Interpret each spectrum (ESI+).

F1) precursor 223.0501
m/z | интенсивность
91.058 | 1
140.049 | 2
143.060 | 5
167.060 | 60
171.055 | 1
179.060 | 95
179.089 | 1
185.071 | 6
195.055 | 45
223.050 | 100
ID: C13H7N2O2+; most likely C13H6N2O2 as [M+H]+. No structure assigned. Retention time: 3.3 min.
Candidates, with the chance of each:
  5-oxochromeno[4,3-b]pyridine-9-carbonitrile, N#Cc1ccc2oc(=O)c3cccnc3c2c1 as [M+H]+, p=0.12
  2-Hydroxyphenanzine-1-Carboxylic acid, O=C(O)c1c(O)ccc2nc3ccccc3nc12 as [M+H-H2O]+, p=0.03
  O=c1oc2c(c3c1=c1ccccc1=N3)C=CN=2 as [M+H]+ (in silico), p=0.03
  none of these, p=0.82
Peak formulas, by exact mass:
  m/z 167.060 C11H7N2+ (C2O2 lost)
  m/z 179.060 C12H7N2+ (CO2 lost)
  m/z 195.055 C12H7N2O+ (CO lost)
  m/z 223.050 C13H7N2O2+ precursor

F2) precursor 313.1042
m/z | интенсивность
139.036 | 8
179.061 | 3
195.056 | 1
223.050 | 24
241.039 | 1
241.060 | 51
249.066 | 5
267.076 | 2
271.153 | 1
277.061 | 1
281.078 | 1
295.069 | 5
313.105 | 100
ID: No confident formula. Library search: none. Retention time: 3.3 min.

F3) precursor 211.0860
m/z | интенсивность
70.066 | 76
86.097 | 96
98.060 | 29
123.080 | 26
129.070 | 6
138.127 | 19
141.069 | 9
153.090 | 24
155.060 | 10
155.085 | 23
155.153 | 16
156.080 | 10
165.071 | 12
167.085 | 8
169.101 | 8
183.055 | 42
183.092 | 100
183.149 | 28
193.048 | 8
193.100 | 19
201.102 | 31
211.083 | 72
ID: Neutral losses: CO to 183.092, C2H4 to 183.055. By mass alone: 129.070 C10H9+, 86.097 C5H12N+. Possible markers: 86.097 (leucine or isoleucine immonium). No confident formula. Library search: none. Retention time: 3.4 min.

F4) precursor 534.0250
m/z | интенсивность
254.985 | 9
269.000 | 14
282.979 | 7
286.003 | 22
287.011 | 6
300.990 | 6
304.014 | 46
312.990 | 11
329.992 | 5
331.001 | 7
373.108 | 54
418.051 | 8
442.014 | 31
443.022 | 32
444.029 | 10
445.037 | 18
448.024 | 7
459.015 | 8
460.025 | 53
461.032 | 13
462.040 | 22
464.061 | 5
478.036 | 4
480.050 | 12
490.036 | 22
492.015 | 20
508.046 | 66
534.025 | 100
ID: Neutral losses: C2H2O to 492.015, CO2 to 490.036, C2H2O3 to 460.025. No confident formula. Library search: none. Retention time: 3.4 min.

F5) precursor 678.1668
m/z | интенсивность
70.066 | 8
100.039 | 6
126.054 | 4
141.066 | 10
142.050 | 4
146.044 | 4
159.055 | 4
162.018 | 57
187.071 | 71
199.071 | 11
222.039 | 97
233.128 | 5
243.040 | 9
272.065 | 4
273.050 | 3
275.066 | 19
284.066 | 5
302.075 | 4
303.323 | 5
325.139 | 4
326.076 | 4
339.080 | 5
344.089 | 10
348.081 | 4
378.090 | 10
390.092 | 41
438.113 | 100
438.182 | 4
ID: By mass alone: 141.066 C6H9N2O2+, 100.039 C4H6NO2+, 70.066 C4H8N+. No confident formula. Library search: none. Retention time: 3.4 min.

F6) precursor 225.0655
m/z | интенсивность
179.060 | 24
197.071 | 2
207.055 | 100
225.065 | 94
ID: Likely phenazine-1-carboxylic acid, O=C(O)c1cccc2nc3ccccc3nc12 (C13H8N2O2, [M+H]+). Class: Diazanaphthalenes. Retention time: 3.4 min.
Candidates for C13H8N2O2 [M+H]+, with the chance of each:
  phenazine-1-carboxylic acid, O=C(O)c1cccc2nc3ccccc3nc12, p=0.90
  none of these, p=0.10
Peak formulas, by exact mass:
  m/z 179.060 C12H7N2+ (CH2O2 lost)
  m/z 207.055 C13H7N2O+ (H2O lost)
  m/z 225.065 C13H9N2O2+ precursor

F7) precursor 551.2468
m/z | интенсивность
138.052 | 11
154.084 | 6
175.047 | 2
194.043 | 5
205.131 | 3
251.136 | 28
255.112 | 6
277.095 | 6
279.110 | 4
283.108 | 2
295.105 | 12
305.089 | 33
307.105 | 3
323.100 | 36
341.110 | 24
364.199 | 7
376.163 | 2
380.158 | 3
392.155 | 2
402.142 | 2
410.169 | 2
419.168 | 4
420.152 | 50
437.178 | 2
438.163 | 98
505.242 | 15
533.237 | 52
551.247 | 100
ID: C27H36N4NaO7+; most likely C27H36N4O7 as [M+Na]+. No structure assigned. Retention time: 3.4 min.
Peak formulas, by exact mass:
  m/z 138.052 C5H9NNaO2+
  m/z 154.084 C6H13NNaO2+
  m/z 194.043 C7H9NNaO4+
  m/z 251.136 C11H20N2NaO3+
  m/z 255.112 C15H15N2O2+
  m/z 277.095 C15H14N2NaO2+
  m/z 279.110 C15H16N2NaO2+
  m/z 305.089 C13H13N4O5+
  m/z 364.199 C20H27N3NaO2+ (C7H9NO5 lost)
  m/z 420.152 C21H23N3NaO5+ (C6H13NO2 lost)
  m/z 438.163 C21H25N3NaO6+ (C6H11NO lost)
  m/z 505.242 C26H34N4NaO5+ (CH2O2 lost)
  m/z 533.237 C27H34N4NaO6+ (H2O lost)
  m/z 551.247 C27H36N4NaO7+ precursor

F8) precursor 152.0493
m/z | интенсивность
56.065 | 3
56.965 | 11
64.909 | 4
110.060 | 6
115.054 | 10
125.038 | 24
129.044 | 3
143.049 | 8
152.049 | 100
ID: Best ion formula, uncertain: C11H6N+. Retention time: 3.4 min.

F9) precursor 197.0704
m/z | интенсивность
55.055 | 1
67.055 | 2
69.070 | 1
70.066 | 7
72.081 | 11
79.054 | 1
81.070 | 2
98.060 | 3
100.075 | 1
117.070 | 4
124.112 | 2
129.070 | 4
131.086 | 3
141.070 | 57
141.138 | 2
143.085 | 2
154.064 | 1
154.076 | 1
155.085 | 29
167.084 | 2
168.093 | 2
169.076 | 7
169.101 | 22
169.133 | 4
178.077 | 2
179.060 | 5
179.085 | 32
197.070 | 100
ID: Neutral losses: CO to 169.076. By mass alone: 169.076 C11H9N2+, 141.070 C11H9+, 129.070 C10H9+, 117.070 C9H9+, 72.081 C4H10N+, 70.066 C4H8N+. No confident formula. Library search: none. Retention time: 3.5 min.

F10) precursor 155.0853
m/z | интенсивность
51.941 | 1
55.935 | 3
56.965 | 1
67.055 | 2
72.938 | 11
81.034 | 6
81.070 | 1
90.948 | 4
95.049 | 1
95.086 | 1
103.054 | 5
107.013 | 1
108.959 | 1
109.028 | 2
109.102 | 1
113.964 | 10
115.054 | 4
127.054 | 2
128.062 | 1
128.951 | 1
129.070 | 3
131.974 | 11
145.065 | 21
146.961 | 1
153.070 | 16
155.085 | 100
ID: Ion formula C12H11+; adduct and structure open. May be an in-source fragment. Retention time: 3.5 min.

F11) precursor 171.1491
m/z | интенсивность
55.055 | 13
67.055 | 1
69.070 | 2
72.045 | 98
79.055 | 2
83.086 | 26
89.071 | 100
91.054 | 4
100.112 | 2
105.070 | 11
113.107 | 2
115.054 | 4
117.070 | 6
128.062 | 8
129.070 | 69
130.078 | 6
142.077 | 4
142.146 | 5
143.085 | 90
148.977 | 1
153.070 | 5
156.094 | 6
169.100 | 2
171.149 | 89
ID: C9H19N2O+; most likely C9H18N2O as [M+H]+. No structure assigned. Retention time: 3.5 min.
Candidates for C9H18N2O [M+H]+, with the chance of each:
  3-Cyclohexyl-1,1-dimethylurea, CN(C)C(=O)NC1CCCCC1, p=0.27
  none of these, p=0.73
Peak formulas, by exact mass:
  m/z 55.055 C4H7+ (C5H12N2O lost)
  m/z 72.045 C3H6NO+ (C6H13N lost)
  m/z 83.086 C6H11+ (C3H8N2O lost)
  m/z 89.071 C3H9N2O+ (C6H10 lost)
  m/z 171.149 C9H19N2O+ precursor

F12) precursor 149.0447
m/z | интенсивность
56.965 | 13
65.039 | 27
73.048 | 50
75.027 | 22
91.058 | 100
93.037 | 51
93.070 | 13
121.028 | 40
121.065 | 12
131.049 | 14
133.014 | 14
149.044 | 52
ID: No confident formula. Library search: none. Retention time: 3.5 min.

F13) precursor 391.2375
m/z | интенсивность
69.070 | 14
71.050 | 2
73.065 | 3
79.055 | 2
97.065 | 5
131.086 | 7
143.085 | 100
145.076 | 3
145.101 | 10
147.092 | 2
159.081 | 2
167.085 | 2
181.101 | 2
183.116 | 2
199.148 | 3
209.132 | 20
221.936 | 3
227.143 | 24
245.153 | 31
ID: Best ion formula, uncertain: C25H31N2O2+. Retention time: 3.6 min.
Peak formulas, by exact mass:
  m/z 69.070 C5H9+
  m/z 97.065 C6H9O+
  m/z 131.086 C10H11+
  m/z 143.085 C11H11+
  m/z 145.101 C11H13+
  m/z 209.132 C16H17+ (C9H14N2O2 lost)
  m/z 227.143 C16H19O+ (C9H12N2O lost)
  m/z 245.153 C16H21O2+ (C9H10N2 lost)

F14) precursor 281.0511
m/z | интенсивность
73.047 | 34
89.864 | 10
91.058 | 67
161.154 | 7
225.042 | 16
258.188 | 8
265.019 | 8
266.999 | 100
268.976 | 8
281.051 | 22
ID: Reads as siloxane background ion. Retention time: 3.6 min.

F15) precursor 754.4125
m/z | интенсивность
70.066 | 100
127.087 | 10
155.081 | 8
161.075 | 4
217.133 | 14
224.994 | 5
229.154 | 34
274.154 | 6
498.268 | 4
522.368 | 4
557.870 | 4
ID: By mass alone: 155.081 C7H11N2O2+, 127.087 C6H11N2O+, 70.066 C4H8N+. Possible markers: 70.066 (proline immonium). No confident formula. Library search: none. Retention time: 3.6 min.

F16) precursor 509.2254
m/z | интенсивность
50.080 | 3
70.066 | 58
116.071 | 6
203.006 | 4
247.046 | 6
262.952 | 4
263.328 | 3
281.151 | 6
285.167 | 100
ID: By mass alone: 116.071 C5H10NO2+, 70.066 C4H8N+. Possible markers: 70.066 (proline immonium). No confident formula. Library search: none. Retention time: 3.6 min.

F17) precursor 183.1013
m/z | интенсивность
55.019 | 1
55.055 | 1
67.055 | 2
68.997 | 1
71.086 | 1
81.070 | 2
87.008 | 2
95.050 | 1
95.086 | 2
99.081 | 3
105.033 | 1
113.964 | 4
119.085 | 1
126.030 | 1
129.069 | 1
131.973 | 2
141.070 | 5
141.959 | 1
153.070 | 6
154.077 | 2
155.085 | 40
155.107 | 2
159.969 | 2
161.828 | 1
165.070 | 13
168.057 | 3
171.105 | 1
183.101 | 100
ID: Best ion formula, uncertain: C10H15O3+. Retention time: 3.6 min.

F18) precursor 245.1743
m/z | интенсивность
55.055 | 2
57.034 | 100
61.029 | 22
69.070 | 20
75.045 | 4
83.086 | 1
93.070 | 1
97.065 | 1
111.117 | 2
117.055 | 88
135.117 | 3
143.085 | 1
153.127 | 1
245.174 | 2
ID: C13H25O4+; most likely C13H24O4 as [M+H]+. No structure assigned. Retention time: 3.6 min.
Peak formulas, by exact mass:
  m/z 57.034 C3H5O+ (C10H20O3 lost)
  m/z 61.029 C2H5O2+ (C11H20O2 lost)
  m/z 69.070 C5H9+ (C8H16O4 lost)
  m/z 117.055 C5H9O3+ (C8H16O lost)
  m/z 245.174 C13H25O4+ precursor

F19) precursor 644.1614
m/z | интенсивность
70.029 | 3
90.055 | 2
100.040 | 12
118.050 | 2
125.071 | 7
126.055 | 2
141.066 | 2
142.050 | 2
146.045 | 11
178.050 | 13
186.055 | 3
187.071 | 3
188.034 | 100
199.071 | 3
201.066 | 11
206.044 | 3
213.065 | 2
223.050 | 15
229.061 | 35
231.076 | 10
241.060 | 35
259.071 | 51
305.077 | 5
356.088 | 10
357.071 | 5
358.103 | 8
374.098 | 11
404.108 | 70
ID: By mass alone: 146.045 C5H8NO4+, 125.071 C6H9N2O+, 100.040 C4H6NO2+. No confident formula. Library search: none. Retention time: 3.6 min.

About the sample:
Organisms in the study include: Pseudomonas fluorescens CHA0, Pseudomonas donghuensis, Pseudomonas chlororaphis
Mass spectrometer: Q Exactive HF
Study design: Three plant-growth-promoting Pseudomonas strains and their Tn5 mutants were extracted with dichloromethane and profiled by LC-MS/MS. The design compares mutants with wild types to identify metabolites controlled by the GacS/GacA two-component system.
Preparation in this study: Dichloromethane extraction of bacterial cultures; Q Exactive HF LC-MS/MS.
Extract: dichloromethane
Study: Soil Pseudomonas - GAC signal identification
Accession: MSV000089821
